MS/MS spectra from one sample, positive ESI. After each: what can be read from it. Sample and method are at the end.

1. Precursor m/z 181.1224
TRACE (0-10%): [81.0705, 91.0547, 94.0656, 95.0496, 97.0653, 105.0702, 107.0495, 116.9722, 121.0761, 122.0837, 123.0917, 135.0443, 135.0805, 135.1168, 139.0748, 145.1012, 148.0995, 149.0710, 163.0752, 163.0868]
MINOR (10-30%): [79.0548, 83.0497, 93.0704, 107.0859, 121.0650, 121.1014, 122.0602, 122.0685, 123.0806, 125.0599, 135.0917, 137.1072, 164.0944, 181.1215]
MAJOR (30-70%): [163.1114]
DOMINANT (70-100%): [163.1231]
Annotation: C11H17O2+; most likely C11H16O2 as [M+H]+. No structure assigned. tR 8.6 min.

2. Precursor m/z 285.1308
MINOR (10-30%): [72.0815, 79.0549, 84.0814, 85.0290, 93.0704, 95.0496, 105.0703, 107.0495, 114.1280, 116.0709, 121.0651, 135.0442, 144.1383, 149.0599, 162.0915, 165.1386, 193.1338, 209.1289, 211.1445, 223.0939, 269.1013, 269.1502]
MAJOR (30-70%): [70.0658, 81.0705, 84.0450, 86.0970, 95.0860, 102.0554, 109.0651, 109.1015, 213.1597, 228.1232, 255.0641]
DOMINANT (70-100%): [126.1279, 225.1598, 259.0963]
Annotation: Small ions: 165.1386 C10H17N2+, 126.1279 C8H16N+, 121.0651 C8H9O+, 116.0709 C5H10NO2+, 114.1280 C7H16N+, 109.1015 C8H13+, 109.0651 C7H9O+, 107.0495 C7H7O+, 105.0703 C8H9+, 102.0554 C4H8NO2+, 95.0860 C7H11+, 95.0496 C6H7O+, 93.0704 C7H9+, 86.0970 C5H12N+, 85.0290 C4H5O2+, 84.0814 C5H10N+, 84.0450 C4H6NO+, 81.0705 C6H9+, 79.0549 C6H7+, 72.0815 C4H10N+, 70.0658 C4H8N+. Often a marker: 86.0970 (leucine or isoleucine immonium), 84.0814 (lysine or pipecolate immonium), 84.0450 (glutamate or glutamine fragment); isomers are possible. No confident formula. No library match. tR 8.8 min.

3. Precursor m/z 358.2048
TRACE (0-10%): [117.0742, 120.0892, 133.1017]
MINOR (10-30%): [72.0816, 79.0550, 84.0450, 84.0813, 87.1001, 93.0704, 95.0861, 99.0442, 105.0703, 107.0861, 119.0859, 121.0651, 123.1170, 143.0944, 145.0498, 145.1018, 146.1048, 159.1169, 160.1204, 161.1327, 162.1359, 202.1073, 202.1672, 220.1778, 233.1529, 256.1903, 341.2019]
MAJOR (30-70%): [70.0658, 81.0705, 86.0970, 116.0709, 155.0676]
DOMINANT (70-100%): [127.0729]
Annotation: Small ions: 161.1327 C12H17+, 159.1169 C12H15+, 145.1018 C11H13+, 145.0498 C6H9O4+, 133.1017 C10H13+, 123.1170 C9H15+, 121.0651 C8H9O+, 119.0859 C9H11+, 116.0709 C5H10NO2+, 107.0861 C8H11+, 105.0703 C8H9+, 99.0442 C5H7O2+, 95.0861 C7H11+, 93.0704 C7H9+, 86.0970 C5H12N+, 84.0813 C5H10N+, 84.0450 C4H6NO+, 81.0705 C6H9+, 70.0658 C4H8N+. Often a marker: 86.0970 (leucine or isoleucine immonium), 84.0813 (lysine or pipecolate immonium), 70.0658 (proline immonium); isomers are possible. No confident formula. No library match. tR 8.7 min.

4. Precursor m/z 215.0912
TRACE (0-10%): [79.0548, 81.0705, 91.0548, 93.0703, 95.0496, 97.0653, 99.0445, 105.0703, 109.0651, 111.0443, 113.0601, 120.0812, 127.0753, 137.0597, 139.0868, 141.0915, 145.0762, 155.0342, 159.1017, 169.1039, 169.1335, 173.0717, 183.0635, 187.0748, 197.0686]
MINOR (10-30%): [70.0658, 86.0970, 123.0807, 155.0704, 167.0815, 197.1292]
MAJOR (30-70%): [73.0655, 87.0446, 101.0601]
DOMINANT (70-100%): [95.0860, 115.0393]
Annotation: Losses from the precursor: C2H4O2 to 155.0704. Small ions: 167.0815 C8H11N2O2+, 159.1017 C8H15O3+, 155.0704 C8H11O3+, 139.0868 C7H11N2O+, 127.0753 C7H11O2+, 123.0807 C8H11O+, 120.0812 C8H10N+, 115.0393 C5H7O3+, 113.0601 C6H9O2+, 111.0443 C6H7O2+, 109.0651 C7H9O+, 105.0703 C8H9+, 101.0601 C5H9O2+, 99.0445 C5H7O2+, 97.0653 C6H9O+, 95.0860 C7H11+, 95.0496 C6H7O+, 93.0703 C7H9+, 91.0548 C7H7+, 87.0446 C4H7O2+, 81.0705 C6H9+, 73.0655 C4H9O+, 70.0658 C4H8N+. No confident formula. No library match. tR 8.6 min.

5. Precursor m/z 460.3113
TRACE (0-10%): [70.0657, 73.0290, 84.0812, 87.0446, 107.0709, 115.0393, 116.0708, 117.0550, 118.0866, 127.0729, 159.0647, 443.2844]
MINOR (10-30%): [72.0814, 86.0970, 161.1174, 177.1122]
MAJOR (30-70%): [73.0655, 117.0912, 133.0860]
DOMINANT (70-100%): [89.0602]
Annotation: Likely PEG-10EO, CCOCCOCCOCCOCCOCCOCCOCCOCCOCCO (C20H42O10, [M+NH4]+). Class: Organooxygen compounds. (p = 0.72). tR 8.8 min.
Assigned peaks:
- 73.0290 C3H5O2+
- 73.0655 C4H9O+ from *CCOCC
- 87.0446 C4H7O2+
- 89.0602 C4H9O2+
- 107.0709 C4H11O3+ from *OCCOCCO
- 115.0393 C5H7O3+
- 117.0550 C5H9O3+
- 117.0912 C6H13O2+ from *CCOCCOCC
- 133.0860 C6H13O3+
- 159.0647 C7H11O4+
- 161.1174 C8H17O3+ from *CCOCCOCCOCC
- 177.1122 C8H17O4+
Ranked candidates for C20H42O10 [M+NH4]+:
- PEG-10EO, CCOCCOCCOCCOCCOCCOCCOCCOCCOCCO (0.72)
- not listed (0.28)

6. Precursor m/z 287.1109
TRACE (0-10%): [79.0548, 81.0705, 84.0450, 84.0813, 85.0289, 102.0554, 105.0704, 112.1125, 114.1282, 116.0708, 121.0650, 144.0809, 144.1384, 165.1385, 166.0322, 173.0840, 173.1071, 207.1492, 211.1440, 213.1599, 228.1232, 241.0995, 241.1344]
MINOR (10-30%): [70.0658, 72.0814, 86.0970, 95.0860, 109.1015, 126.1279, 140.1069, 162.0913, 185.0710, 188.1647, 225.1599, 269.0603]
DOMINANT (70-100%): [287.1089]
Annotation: Small ions: 162.0913 C10H12NO+, 140.1069 C8H14NO+, 121.0650 C8H9O+, 116.0708 C5H10NO2+, 112.1125 C7H14N+, 109.1015 C8H13+, 105.0704 C8H9+, 102.0554 C4H8NO2+, 95.0860 C7H11+, 86.0970 C5H12N+, 85.0289 C4H5O2+, 84.0813 C5H10N+, 84.0450 C4H6NO+, 81.0705 C6H9+, 79.0548 C6H7+, 72.0814 C4H10N+, 70.0658 C4H8N+. Often a marker: 86.0970 (leucine or isoleucine immonium), 84.0813 (lysine or pipecolate immonium), 84.0450 (glutamate or glutamine fragment); isomers are possible. No confident formula. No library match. tR 8.8 min.

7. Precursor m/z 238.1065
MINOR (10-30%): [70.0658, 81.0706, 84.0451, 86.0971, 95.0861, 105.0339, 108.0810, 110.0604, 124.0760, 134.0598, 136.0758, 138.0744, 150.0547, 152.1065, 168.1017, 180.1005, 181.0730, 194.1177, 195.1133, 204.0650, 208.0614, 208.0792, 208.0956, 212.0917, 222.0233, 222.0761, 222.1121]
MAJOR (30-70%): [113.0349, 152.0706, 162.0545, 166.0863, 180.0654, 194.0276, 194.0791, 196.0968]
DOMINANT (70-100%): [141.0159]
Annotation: Losses from the precursor: CH2O to 208.0956, C2H2O to 196.0968, CO2 to 194.1177, C3H2O3 to 152.1065. Small ions: 152.0706 C8H10NO2+, 136.0758 C8H10NO+, 124.0760 C7H10NO+, 110.0604 C6H8NO+, 108.0810 C7H10N+, 95.0861 C7H11+, 86.0971 C5H12N+, 84.0451 C4H6NO+, 81.0706 C6H9+, 70.0658 C4H8N+. Often a marker: 136.0758 (tyrosine immonium), 86.0971 (leucine or isoleucine immonium), 84.0451 (glutamate or glutamine fragment); isomers are possible. No confident formula. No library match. tR 8.6 min.

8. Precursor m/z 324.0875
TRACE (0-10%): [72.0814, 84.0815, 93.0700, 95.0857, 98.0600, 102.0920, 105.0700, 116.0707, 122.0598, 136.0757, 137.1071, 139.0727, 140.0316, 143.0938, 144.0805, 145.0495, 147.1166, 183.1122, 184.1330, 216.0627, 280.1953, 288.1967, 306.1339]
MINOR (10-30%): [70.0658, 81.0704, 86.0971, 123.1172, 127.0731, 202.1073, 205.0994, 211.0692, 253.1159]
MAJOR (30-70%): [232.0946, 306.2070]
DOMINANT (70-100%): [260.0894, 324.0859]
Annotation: Small ions: 136.0757 C8H10NO+, 123.1172 C9H15+, 116.0707 C5H10NO2+, 105.0700 C8H9+, 102.0920 C5H12NO+, 98.0600 C5H8NO+, 95.0857 C7H11+, 86.0971 C5H12N+, 84.0815 C5H10N+, 81.0704 C6H9+, 72.0814 C4H10N+, 70.0658 C4H8N+. No confident formula. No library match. tR 8.6 min.

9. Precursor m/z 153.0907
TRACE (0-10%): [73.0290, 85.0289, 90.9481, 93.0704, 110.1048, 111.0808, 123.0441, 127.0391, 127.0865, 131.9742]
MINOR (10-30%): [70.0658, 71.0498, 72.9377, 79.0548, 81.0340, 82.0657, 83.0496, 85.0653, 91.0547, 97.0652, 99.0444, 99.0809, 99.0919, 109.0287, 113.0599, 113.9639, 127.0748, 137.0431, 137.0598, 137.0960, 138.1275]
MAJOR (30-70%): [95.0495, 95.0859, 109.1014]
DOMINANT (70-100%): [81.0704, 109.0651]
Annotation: Losses from the precursor: CO2 to 109.1014. Small ions: 137.0960 C9H13O+, 123.0441 C7H7O2+, 113.0599 C6H9O2+, 111.0808 C7H11O+, 109.1014 C8H13+, 109.0651 C7H9O+, 109.0287 C6H5O2+, 99.0919 C5H11N2+, 99.0809 C6H11O+, 99.0444 C5H7O2+, 97.0652 C6H9O+, 95.0859 C7H11+, 95.0495 C6H7O+, 93.0704 C7H9+, 91.0547 C7H7+, 85.0653 C5H9O+, 85.0289 C4H5O2+, 83.0496 C5H7O+, 82.0657 C5H8N+, 81.0704 C6H9+, 81.0340 C5H5O+, 79.0548 C6H7+, 73.0290 C3H5O2+, 71.0498 C4H7O+. No confident formula. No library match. tR 8.8 min.

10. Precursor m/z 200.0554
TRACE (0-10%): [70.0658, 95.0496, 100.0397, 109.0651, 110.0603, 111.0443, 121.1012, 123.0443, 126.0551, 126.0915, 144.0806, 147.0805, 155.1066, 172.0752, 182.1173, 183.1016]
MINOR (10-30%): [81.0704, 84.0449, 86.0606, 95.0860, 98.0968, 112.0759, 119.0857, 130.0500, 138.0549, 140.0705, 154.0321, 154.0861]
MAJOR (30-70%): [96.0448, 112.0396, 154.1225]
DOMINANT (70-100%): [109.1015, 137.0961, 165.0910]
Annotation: Ion formula probably C8H10NO5+. Much of the strong signal is not assigned to this ion. tR 8.8 min.

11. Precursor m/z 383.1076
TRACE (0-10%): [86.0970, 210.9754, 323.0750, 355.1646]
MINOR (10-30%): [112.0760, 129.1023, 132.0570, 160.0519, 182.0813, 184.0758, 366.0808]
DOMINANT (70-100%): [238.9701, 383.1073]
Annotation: Losses from the precursor: NH3 to 366.0808. Small ions: 129.1023 C6H13N2O+, 112.0760 C6H10NO+, 86.0970 C5H12N+. Ranked ion formulas (unconfirmed): C16H24BrN4O2+ (score 0.19, explains 82%). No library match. tR 8.8 min.

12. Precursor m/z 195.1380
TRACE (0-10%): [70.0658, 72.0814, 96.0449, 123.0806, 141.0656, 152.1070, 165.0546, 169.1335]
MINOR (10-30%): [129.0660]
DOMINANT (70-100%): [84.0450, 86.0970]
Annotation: Small ions: 152.1070 C9H14NO+, 86.0970 C5H12N+, 72.0814 C4H10N+. Often a marker: 86.0970 (leucine or isoleucine immonium); isomers are possible. No confident formula. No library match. tR 8.6 min.

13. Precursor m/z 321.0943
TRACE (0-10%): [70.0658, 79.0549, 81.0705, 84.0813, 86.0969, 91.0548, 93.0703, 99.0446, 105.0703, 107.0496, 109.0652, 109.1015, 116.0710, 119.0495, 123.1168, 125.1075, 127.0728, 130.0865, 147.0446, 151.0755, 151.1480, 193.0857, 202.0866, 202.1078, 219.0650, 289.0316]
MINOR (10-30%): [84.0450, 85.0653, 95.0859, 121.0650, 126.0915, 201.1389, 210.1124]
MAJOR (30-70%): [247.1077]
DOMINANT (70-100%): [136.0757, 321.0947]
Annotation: Small ions: 136.0757 C8H10NO+, 130.0865 C6H12NO2+, 126.0915 C7H12NO+, 125.1075 C7H13N2+, 123.1168 C9H15+, 121.0650 C8H9O+, 116.0710 C5H10NO2+, 109.1015 C8H13+, 109.0652 C7H9O+, 105.0703 C8H9+, 99.0446 C5H7O2+, 95.0859 C7H11+, 93.0703 C7H9+, 91.0548 C7H7+, 86.0969 C5H12N+, 85.0653 C5H9O+, 84.0813 C5H10N+, 84.0450 C4H6NO+, 81.0705 C6H9+, 79.0549 C6H7+, 70.0658 C4H8N+. Often a marker: 136.0757 (tyrosine immonium), 84.0450 (glutamate or glutamine fragment); isomers are possible. Ranked ion formulas (unconfirmed): C12H13N6O5+ (score 0.43, explains 83%). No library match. tR 8.7 min.

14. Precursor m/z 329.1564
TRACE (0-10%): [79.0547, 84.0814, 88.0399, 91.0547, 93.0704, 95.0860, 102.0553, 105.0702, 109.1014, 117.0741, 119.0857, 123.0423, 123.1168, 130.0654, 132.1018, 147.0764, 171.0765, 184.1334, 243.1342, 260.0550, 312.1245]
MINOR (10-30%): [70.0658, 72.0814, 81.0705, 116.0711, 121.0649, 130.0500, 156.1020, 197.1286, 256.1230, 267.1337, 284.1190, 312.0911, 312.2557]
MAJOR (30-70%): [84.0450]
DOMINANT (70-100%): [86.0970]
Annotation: Small ions: 147.0764 C5H11N2O3+, 132.1018 C6H14NO2+, 123.1168 C9H15+, 121.0649 C8H9O+, 119.0857 C9H11+, 116.0711 C5H10NO2+, 109.1014 C8H13+, 105.0702 C8H9+, 102.0553 C4H8NO2+, 95.0860 C7H11+, 93.0704 C7H9+, 91.0547 C7H7+, 88.0399 C3H6NO2+, 86.0970 C5H12N+, 84.0814 C5H10N+, 84.0450 C4H6NO+, 81.0705 C6H9+, 79.0547 C6H7+, 72.0814 C4H10N+, 70.0658 C4H8N+. Often a marker: 86.0970 (leucine or isoleucine immonium), 84.0450 (glutamate or glutamine fragment); isomers are possible. Ranked ion formulas (unconfirmed): C12H21N6O5+ (score 0.14, explains 82%). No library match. tR 8.8 min.

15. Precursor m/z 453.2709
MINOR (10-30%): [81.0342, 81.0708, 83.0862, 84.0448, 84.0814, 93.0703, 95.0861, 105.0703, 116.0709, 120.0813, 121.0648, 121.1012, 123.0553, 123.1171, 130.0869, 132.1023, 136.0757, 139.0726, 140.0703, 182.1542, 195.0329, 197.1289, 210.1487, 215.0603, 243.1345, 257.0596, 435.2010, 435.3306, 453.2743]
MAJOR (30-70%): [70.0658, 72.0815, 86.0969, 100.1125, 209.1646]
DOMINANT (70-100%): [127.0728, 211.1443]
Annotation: Small ions: 136.0757 C8H10NO+, 132.1023 C6H14NO2+, 130.0869 C6H12NO2+, 123.1171 C9H15+, 123.0553 C6H7N2O+, 121.1012 C9H13+, 121.0648 C8H9O+, 120.0813 C8H10N+, 116.0709 C5H10NO2+, 105.0703 C8H9+, 100.1125 C6H14N+, 95.0861 C7H11+, 93.0703 C7H9+, 86.0969 C5H12N+, 84.0814 C5H10N+, 84.0448 C4H6NO+, 83.0862 C6H11+, 81.0342 C5H5O+, 72.0815 C4H10N+, 70.0658 C4H8N+. Often a marker: 120.0813 (phenylalanine immonium), 86.0969 (leucine or isoleucine immonium), 84.0814 (lysine or pipecolate immonium); isomers are possible. No confident formula. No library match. tR 8.7 min.

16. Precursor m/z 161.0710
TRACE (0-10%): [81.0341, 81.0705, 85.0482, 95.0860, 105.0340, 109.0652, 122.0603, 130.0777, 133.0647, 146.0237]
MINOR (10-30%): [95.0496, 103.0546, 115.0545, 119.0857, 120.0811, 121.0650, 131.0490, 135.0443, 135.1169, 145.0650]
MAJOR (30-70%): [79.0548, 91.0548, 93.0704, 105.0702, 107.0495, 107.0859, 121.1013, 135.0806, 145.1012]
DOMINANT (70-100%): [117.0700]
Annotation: Ion formula probably C9H9N2O+. tR 8.8 min.

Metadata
Listed for the study as a whole: Fungi, Bacteria, Eukaryota
Preparation in this study: Sediment extracts analysed by UHPLC coupled to Q Exactive Orbitrap mass spectrometer.
Study design: Ocean sediments from the Arctic and the Gulf of Maine were profiled by untargeted metabolomics. The runs are single environmental samples with no treatment groups.
Method: UHPLC Q Exactive Orbitrap
Material: ocean sediment
Data set: Ocean Sediments
Accession: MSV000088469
